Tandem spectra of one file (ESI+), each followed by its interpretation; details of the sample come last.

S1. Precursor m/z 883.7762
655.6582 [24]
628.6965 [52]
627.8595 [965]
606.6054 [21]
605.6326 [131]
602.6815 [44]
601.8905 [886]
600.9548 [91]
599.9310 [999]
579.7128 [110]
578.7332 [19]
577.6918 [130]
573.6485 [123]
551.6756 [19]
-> Ion formula C55H104NaO6+; adduct and structure open. This scan alone may not settle the call. Much of the strong signal is not assigned to this ion. It comes off at 28.7 min.

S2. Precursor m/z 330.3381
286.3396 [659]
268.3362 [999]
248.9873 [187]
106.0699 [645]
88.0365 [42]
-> Ion formula C20H44NO2+; adduct and structure open. It comes off at 28.7 min.

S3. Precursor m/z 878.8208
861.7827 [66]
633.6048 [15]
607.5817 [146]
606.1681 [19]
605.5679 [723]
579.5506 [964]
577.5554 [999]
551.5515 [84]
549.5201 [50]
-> Best ion formula, uncertain: C55H108NO6+. It comes off at 28.8 min.

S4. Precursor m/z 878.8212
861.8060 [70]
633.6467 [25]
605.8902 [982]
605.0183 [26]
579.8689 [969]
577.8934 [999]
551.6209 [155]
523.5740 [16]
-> Best ion formula, uncertain: C55H108NO6+. This scan alone may not settle the call. Much of the strong signal is not assigned to this ion. It comes off at 28.7 min.

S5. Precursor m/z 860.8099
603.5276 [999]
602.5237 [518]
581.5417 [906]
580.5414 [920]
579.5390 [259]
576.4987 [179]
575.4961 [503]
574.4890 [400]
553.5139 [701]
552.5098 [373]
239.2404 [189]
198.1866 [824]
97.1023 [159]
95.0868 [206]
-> Best ion formula, uncertain: C55H106NO5+. It comes off at 28.8 min.

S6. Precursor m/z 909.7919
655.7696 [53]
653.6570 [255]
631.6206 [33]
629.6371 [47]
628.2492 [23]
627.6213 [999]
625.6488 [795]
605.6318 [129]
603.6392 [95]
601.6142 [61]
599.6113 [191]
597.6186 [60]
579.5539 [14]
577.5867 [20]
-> Ion formula C57H106NaO6+; adduct and structure open. This scan alone may not settle the call. It comes off at 28.8 min.

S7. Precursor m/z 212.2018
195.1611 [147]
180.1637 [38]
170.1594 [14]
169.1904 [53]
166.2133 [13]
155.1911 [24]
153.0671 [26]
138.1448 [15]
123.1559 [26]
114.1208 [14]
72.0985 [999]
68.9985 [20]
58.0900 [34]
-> Best ion formula, uncertain: C13H26NO+. Much of the strong signal is not assigned to this ion. It comes off at 28.8 min.

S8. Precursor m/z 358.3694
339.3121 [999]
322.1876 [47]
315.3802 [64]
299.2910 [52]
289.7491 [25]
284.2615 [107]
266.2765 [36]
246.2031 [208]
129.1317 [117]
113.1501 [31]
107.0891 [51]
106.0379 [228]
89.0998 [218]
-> Best ion formula, uncertain: C22H48NO2+. Much of the strong signal is not assigned to this ion. It comes off at 28.7 min.

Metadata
Sample origin: Homo sapiens
MS platform: LTQ Orbitrap Velos
Material: cells
Strain: HEK293T
Time: 48 h
Treatment: viral protein orf8 plasmid
Project: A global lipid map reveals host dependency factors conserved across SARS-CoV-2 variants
